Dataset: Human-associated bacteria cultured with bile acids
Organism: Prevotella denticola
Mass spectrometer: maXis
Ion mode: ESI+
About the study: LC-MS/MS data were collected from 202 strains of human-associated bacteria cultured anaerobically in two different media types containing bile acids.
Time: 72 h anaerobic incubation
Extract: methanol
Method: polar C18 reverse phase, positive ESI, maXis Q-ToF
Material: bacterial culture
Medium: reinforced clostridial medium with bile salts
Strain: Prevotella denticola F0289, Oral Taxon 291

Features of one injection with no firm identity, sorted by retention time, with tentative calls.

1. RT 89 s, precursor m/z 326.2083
86.096 11 C5H12N+
87.054 10
98.026 16
102.056 7
116.071 50 C5H10NO2+
127.087 50 C6H11N2O+
141.101 35
152.071 7 C8H10NO2+
155.154 10 C9H19N2+
169.097 31 C8H13N2O2+
171.155 11
175.033 7
180.122 9
183.158 9
186.123 100 C8H16N3O2+
191.121 7
213.121 40
215.138 10 C10H19N2O3+
216.037 7
275.093 9
312.157 9
319.100 10
What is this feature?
C16H28N3O4+; most likely C16H27N3O4 as [M+H]+. No structure assigned. A better scan would help confirm this. (p = 0.76).
Structure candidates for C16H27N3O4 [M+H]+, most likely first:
  Ile-Pro-Pro, CCC(C)C(N)C(=O)N1CCCC1C(=O)N1CCCC1C(=O)O: 29%
  Leu-Pro-Pro, CC(C)CC(N)C(=O)N1CCCC1C(=O)N1CCCC1C(=O)O: 26%
  not listed: 45%

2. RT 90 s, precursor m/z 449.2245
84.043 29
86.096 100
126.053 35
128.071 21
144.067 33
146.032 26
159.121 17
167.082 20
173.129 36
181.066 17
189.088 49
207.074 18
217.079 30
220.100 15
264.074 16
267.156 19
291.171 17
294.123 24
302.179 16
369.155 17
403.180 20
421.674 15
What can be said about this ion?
Small ions: 128.071 C6H10NO2+, 86.096 C5H12N+. No formula scored well. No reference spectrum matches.

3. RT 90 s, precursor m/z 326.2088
84.081 10 C5H10N+
87.055 9 C3H7N2O+
98.023 21 C4H4NO2+
98.059 9 C5H8NO+
99.044 8 C5H7O2+
116.072 59
120.079 15
127.086 37 C6H11N2O+
129.104 8
130.072 8
141.102 71 C7H13N2O+
143.118 8 C7H15N2O+
152.074 14
162.092 11 C10H12NO+
169.098 47 C8H13N2O2+
172.077 10
186.123 100 C8H16N3O2+
200.907 7
204.095 7
213.124 52 C10H17N2O3+
214.120 14
264.123 8
What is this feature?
C16H28N3O4+; most likely C16H27N3O4 as [M+H]+. No structure assigned. A better scan would help confirm this. (p = 0.73).
Structure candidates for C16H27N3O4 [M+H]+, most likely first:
  Ile-Pro-Pro, CCC(C)C(N)C(=O)N1CCCC1C(=O)N1CCCC1C(=O)O: 26%
  Leu-Pro-Pro, CC(C)CC(N)C(=O)N1CCCC1C(=O)N1CCCC1C(=O)O: 23%
  not listed: 51%

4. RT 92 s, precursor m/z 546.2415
99.007 16 C4H3O3+
129.105 20
143.081 25 C6H11N2O2+
155.081 27 C7H11N2O2+
157.098 28 C7H13N2O2+
159.077 16 C6H11N2O3+
171.072 25
185.092 100 C8H13N2O3+
187.105 47
197.086 17
209.096 23 C15H13O+
228.137 15
235.094 54 C11H13N3O3+•
307.187 14 C13H27N2O6+
314.139 18
315.131 23
319.137 16 C12H21N3O7+•
332.145 86 C13H22N3O7+
333.150 39
352.014 21
398.997 17
507.265 15
What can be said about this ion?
Tentative composition C22H36N5O11+. (p = 0.59)

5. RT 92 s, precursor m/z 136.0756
77.038 20 C6H5+
91.054 100 C7H7+
92.057 5
94.030 6 C5H4NO+
94.068 7
105.046 10
107.048 21
117.930 9
118.907 6
119.010 5
119.074 6
Which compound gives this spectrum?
Ion formula C8H10NO+; adduct and structure open. A better scan would help confirm this. (p = 0.98)

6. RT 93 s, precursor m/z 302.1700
84.045 12 C4H6NO+
84.081 11 C5H10N+
86.061 35 C4H8NO+
86.097 90 C5H12N+
98.026 5
110.071 12 C5H8N3+
112.088 6
113.075 5
114.067 7 C4H8N3O+
116.071 11 C5H10NO2+
132.066 100 C5H10NO3+
143.082 8 C6H11N2O2+
143.118 76 C7H15N2O+
159.113 13 C7H15N2O2+
183.150 6 C10H19N2O+
187.108 11 C8H15N2O3+
196.076 5
204.064 12
212.037 5
215.083 5
286.110 7
300.063 6
Which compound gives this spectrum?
Tentative composition C13H24N3O5+. (p = 0.61).
Structure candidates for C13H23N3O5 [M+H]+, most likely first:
  CC(C)CC(NC(=O)CN)C(=O)N1CC(O)CC1C(=O)O: 19%
  CCC(C)C(NC(=O)CN)C(=O)N1CC(O)CC1C(=O)O (in silico): 4%
  CC(C)CC(N)C(=O)NCC(=O)N1CC(O)CC1C(=O)O (in silico): 3%
  not listed: 74%

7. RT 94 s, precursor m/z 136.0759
77.036 8
78.035 7
81.934 7
91.054 100 C7H7+
92.029 8
92.055 15
93.056 6
94.041 9
95.050 7
107.051 31
119.048 8
Best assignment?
Ion formula C8H10NO+; adduct and structure open. A better scan would help confirm this. (p = 0.98)

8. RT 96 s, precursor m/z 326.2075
84.082 6
86.096 17 C5H12N+
87.100 6
88.040 4 C3H6NO2+
98.020 5
110.026 5
110.074 6
112.086 8 C5H10N3+
115.049 5 C4H7N2O2+
116.071 50 C5H10NO2+
120.082 5
127.087 7 C6H11N2O+
141.102 32 C7H13N2O+
169.101 9 C13H13+
173.987 5
183.149 13 C10H19N2O+
186.123 42 C8H16N3O2+
188.064 4
211.142 4
213.123 100 C10H17N2O3+
214.128 8
249.089 4
What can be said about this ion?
C16H28N3O4+; most likely C16H27N3O4 as [M+H]+. No structure assigned. (p = 0.86).
Structure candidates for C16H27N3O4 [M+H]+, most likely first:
  Ile-Pro-Pro, CCC(C)C(N)C(=O)N1CCCC1C(=O)N1CCCC1C(=O)O: 33%
  Leu-Pro-Pro, CC(C)CC(N)C(=O)N1CCCC1C(=O)N1CCCC1C(=O)O: 29%
  not listed: 38%

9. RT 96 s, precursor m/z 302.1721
84.082 6 C5H10N+
86.061 38 C4H8NO+
86.097 100 C5H12N+
87.101 11
100.075 5 C5H10NO+
101.075 5
109.079 6
116.071 20 C5H10NO2+
127.049 7
127.088 6
132.065 93 C5H10NO3+
133.069 6
143.083 5
143.117 55 C7H15N2O+
144.080 7 C10H10N+
144.121 14
159.115 11
179.083 5
187.105 11
201.128 5
204.062 13 C6H10N3O5+
215.087 17
What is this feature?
Tentative composition C13H24N3O5+. (p = 0.59).
Structure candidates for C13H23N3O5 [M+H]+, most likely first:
  CC(C)CC(NC(=O)CN)C(=O)N1CC(O)CC1C(=O)O: 21%
  CCC(C)C(NC(=O)CN)C(=O)N1CC(O)CC1C(=O)O (in silico): 3%
  CC(C)CC(N)C(=O)NCC(=O)N1CC(O)CC1C(=O)O (in silico): 3%
  not listed: 73%

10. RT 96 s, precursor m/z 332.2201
84.044 23 C4H6NO+
84.082 28
86.063 29
86.096 97 C5H12N+
87.099 25
88.040 19 C3H6NO2+
116.033 25 C4H6NO3+
116.070 100 C5H10NO2+
120.081 18 C8H10N+
127.089 24
129.105 17
138.062 15
142.087 45 C7H12NO2+
156.080 14
157.060 18
169.094 15
170.083 33 C11H10N2+•
185.092 20 C8H13N2O3+
185.163 15
187.108 50 C8H15N2O3+
233.149 17 C10H21N2O4+
266.163 14 C14H22N2O3+•
Annotation?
Tentative composition C15H30N3O5+. A better scan would help confirm this. (p = 0.78).
Structure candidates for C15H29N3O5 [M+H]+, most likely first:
  Marimastat, CNC(=O)C(NC(=O)C(CC(C)C)C(O)C(=O)NO)C(C)(C)C: 34%
  Leu-Ser-Leu, CC(C)CC(N)C(=O)NC(CO)C(=O)NC(CC(C)C)C(=O)O: 3%
  Ile-Ser-Ile, CCC(C)C(N)C(=O)NC(CO)C(=O)NC(C(=O)O)C(C)CC: 3%
  Ser-Ile-Ile, CCC(C)C(NC(=O)C(NC(=O)C(N)CO)C(C)CC)C(=O)O: 3%
  not listed: 57%

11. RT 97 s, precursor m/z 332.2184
86.062 12
86.096 100 C5H12N+
87.099 15
116.071 52 C5H10NO2+
120.065 11 C4H10NO3+
127.086 26 C6H11N2O+
128.069 13
128.091 12
129.065 13
129.098 10
130.048 10
141.102 13 C7H13N2O+
142.084 27
152.068 15
170.080 12
185.164 28 C10H21N2O+
186.127 10 C13H16N+
187.108 65 C8H15N2O3+
188.116 12
201.124 13 C9H17N2O3+
215.140 30 C13H17N3+•
247.132 10
Identity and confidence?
Tentative composition C15H30N3O5+. (p = 0.86).
Structure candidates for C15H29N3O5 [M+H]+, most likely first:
  Marimastat, CNC(=O)C(NC(=O)C(CC(C)C)C(O)C(=O)NO)C(C)(C)C: 19%
  Leu-Thr-Val, CC(C)CC(N)C(=O)NC(C(=O)NC(C(=O)O)C(C)C)C(C)O: 7%
  Leu-Ser-Leu, CC(C)CC(N)C(=O)NC(CO)C(=O)NC(CC(C)C)C(=O)O: 6%
  Leu-Val-Thr, CC(C)CC(N)C(=O)NC(C(=O)NC(C(=O)O)C(C)O)C(C)C: 5%
  not listed: 63%

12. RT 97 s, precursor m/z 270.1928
83.059 9
86.097 13 C5H12N+
98.059 17 C5H8NO+
110.071 21 C5H8N3+
115.086 8 C5H11N2O+
116.071 70 C5H10NO2+
119.048 15 C8H7O+
129.103 51 C6H13N2O+
137.044 12
147.110 8
154.077 9
166.121 16 C8H14N4+•
175.126 12
180.121 7
183.150 53 C10H19N2O+
186.219 10
211.145 100 C11H19N2O2+
212.144 16
236.012 8
253.165 19 C12H21N4O2+
254.207 10
270.193 32 precursor
What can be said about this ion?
Tentative composition C12H24N5O2+. (p = 0.57).
Structure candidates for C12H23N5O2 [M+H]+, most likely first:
  cyclo(L-Leu-Arg), CC(C)CC1NC(=O)C(CCCNC(=N)N)NC1=O: 30%
  CCC(C)C1NC(=O)C(CCCNC(=N)N)NC1=O (in silico): 3%
  not listed: 67%

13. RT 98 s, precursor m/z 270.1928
81.073 6
86.095 10
98.060 26 C5H8NO+
105.030 7
113.110 6
116.070 56
118.064 5
119.054 5
120.081 19 C8H10N+
129.102 52 C6H13N2O+
130.085 9 C6H12NO2+
137.079 5
138.130 13
141.102 13 C7H13N2O+
166.125 12
183.149 48 C10H19N2O+
185.157 6
211.144 100 C11H19N2O2+
212.146 9
235.014 6
236.137 6
270.190 13 precursor
Which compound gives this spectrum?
Tentative composition C12H24N5O2+. (p = 0.58).
Structure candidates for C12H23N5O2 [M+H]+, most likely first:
  cyclo(L-Leu-Arg), CC(C)CC1NC(=O)C(CCCNC(=N)N)NC1=O: 38%
  CCC(C)C1NC(=O)C(CCCNC(=N)N)NC1=O (in silico): 3%
  not listed: 59%

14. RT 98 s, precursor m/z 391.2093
81.034 11 C5H5O+
86.096 19 C5H12N+
120.081 15 C8H10N+
130.085 22
132.100 13
136.077 14
142.083 12
143.079 19
144.068 11 C9H8N2+•
147.112 24 C6H15N2O2+
167.089 13
180.071 16
196.099 20 C13H12N2+•
214.109 39 C13H14N2O+•
226.156 12
229.156 22
241.155 16 C12H21N2O3+
244.162 22
321.143 20 C16H21N2O5+
329.202 11
355.186 100 C17H27N2O6+
356.182 16
Which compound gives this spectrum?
C17H31N2O8+; most likely C17H30N2O8 as [M+H]+. No structure assigned. A better scan would help confirm this. (p = 0.72)

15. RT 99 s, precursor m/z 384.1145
113.070 8 C5H9N2O+
120.078 8
134.046 7 C5H4N5+
136.062 7 C5H6N5+
136.076 11 C8H10NO+
162.079 15 C9H10N2O+•
166.104 7
175.119 6
184.110 6
192.051 17 C7H6N5O2+
206.071 7 C13H8N3+
215.139 14
216.144 8
218.953 7
225.167 6
234.060 8 C8H12NO7+
252.072 100 C9H10N5O4+
268.145 8
271.102 6 C10H15N4O5+
286.152 19
287.142 8
300.204 6
Annotation?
[M+H]+ of C14H17N5O8; best candidate, uncertain: S-N6-succinyladenosine, O=C(O)CC(Nc1ncnc2c1ncn2C1OC(CO)C(O)C1O)C(=O)O. (p = 0.60).
Structure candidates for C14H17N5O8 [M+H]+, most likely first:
  S-N6-succinyladenosine, O=C(O)CC(Nc1ncnc2c1ncn2C1OC(CO)C(O)C1O)C(=O)O: 60%
  not listed: 40%

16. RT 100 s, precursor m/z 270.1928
84.080 8
86.096 14 C5H12N+
98.060 25 C5H8NO+
115.087 4
116.070 25 C5H10NO2+
117.071 7
120.079 5
127.086 4
129.102 28 C6H13N2O+
138.130 13
140.081 4
141.104 6
155.085 4
166.124 17
183.149 57 C10H19N2O+
184.152 6
210.161 5 C11H20N3O+
211.044 3
211.145 100 C11H19N2O2+
212.148 9
225.171 6 C11H21N4O+
270.193 18 precursor
What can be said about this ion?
Tentative composition C12H24N5O2+. (p = 0.65).
Structure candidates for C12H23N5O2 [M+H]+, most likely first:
  cyclo(L-Leu-Arg), CC(C)CC1NC(=O)C(CCCNC(=N)N)NC1=O: 38%
  CCC(C)C1NC(=O)C(CCCNC(=N)N)NC1=O (in silico): 4%
  not listed: 58%

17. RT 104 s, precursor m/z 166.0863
77.039 4
79.029 4
79.054 7 C6H7+
80.946 3
84.960 57
90.905 2
93.004 3
102.970 7
103.054 51 C8H7+
104.055 3
105.073 2
108.949 3
120.082 100 C8H10N+
121.084 22
122.074 4
124.087 4
125.110 4
125.987 4
150.072 6
Identity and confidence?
[M+H]+ of C9H11NO2; best candidate, uncertain: Phenylalanine, NC(Cc1ccccc1)C(=O)O. (p = 0.59).
Structure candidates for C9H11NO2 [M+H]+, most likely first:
  Phenylalanine, NC(Cc1ccccc1)C(=O)O: 59%
  not listed: 41%

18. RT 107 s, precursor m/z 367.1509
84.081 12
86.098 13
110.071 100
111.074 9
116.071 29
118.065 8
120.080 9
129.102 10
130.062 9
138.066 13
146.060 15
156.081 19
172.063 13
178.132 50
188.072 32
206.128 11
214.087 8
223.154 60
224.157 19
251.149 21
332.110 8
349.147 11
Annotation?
C17H23N2O7+; most likely C17H22N2O7 as [M+H]+. No structure assigned.

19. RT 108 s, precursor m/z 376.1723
84.045 35 C4H6NO+
86.096 100 C5H12N+
88.041 21
102.057 49
120.081 32 C8H10N+
129.103 24
132.102 33 C6H14NO2+
136.076 18 C8H10NO+
164.108 19
166.088 22
171.073 21
181.062 39 C8H9N2O3+
182.063 17
184.099 17 C12H12N2+•
198.110 16
199.074 27 C11H9N3O+•
201.123 67 C9H17N2O3+
216.125 45 C13H16N2O+•
217.123 21 C14H17O2+
230.143 17
247.129 28 C10H19N2O5+
341.166 18
Which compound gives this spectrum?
C15H26N3O8+; most likely C15H25N3O8 as [M+H]+. No structure assigned. A better scan would help confirm this. (p = 0.72).
Structure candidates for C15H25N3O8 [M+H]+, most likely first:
  Glu-Asp-Leu, CC(C)CC(NC(=O)C(CC(=O)O)NC(=O)C(N)CCC(=O)O)C(=O)O: 18%
  Glu-Asp-Ile, CCC(C)C(NC(=O)C(CC(=O)O)NC(=O)C(N)CCC(=O)O)C(=O)O: 8%
  Asp-Glu-Leu, CC(C)CC(NC(=O)C(CCC(=O)O)NC(=O)C(N)CC(=O)O)C(=O)O: 7%
  Asp-Glu-Ile, CCC(C)C(NC(=O)C(CCC(=O)O)NC(=O)C(N)CC(=O)O)C(=O)O: 5%
  Asp-Ile-Glu, CCC(C)C(NC(=O)C(N)CC(=O)O)C(=O)NC(CCC(=O)O)C(=O)O: 4%
  not listed: 58%

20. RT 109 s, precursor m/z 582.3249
84.044 4
84.082 11
86.061 4
127.086 8 C6H11N2O+
129.067 7 C5H9N2O2+
129.102 100 C6H13N2O+
130.105 9
187.111 5 C13H15O+
212.103 4
215.139 36 C10H19N2O3+
216.140 7
239.154 6 C16H19N2+
240.099 8 C11H10N7+
240.134 20 C11H18N3O3+
241.138 4
351.166 5 C16H23N4O5+
357.179 4
368.189 13 C11H26N7O7+
454.227 10 C20H32N5O7+
455.237 4 C22H35N2O8+
465.248 6
582.325 20 precursor
Identity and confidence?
C26H44N7O8+; most likely C26H43N7O8 as [M+H]+. No structure assigned. (p = 0.81).
Structure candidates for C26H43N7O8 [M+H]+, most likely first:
  CC(C)C(NC(=O)C1CCCN1C(=O)C(CCCCN)NC(=O)C(CCC(N)=O)NC(=O)C1CCC(=O)N1)C(=O)O (in silico): 14%
  not listed: 86%

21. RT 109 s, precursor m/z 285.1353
82.052 12
83.059 8
84.046 9
93.049 6
93.072 6
100.007 5
109.074 6
110.072 100 C5H8N3+
111.076 5
116.071 40 C5H10NO2+
120.081 22 C8H10N+
143.117 19
144.126 5
169.077 5 C11H9N2+
173.091 12
177.119 5
188.057 5
212.120 23
213.126 12 C13H15N3+•
242.079 8
250.111 6
285.134 27 precursor
Best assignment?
C15H17N4O2+; most likely C15H16N4O2 as [M+H]+. No structure assigned. A better scan would help confirm this. (p = 0.71).
Structure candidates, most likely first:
  CYCLO(-HIS-PHE), O=C1NC(Cc2cnc[nH]2)C(=O)NC1Cc1ccccc1 as [M+H]+: 25%
  Histidinyl-Phenylalanine, NC(Cc1cnc[nH]1)C(=O)NC(Cc1ccccc1)C(=O)O as [M+H-H2O]+: 3%
  not listed: 72%

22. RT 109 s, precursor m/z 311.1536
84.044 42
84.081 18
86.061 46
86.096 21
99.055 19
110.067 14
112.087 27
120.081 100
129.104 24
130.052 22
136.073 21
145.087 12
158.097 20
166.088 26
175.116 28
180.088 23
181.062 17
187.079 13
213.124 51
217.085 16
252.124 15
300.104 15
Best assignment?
Small ions: 158.097 C11H12N+, 145.087 C7H13O3+, 120.081 C8H10N+, 112.087 C5H10N3+, 99.055 C4H7N2O+, 86.096 C5H12N+, 84.081 C5H10N+, 84.044 C4H6NO+. No formula scored well. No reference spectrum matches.
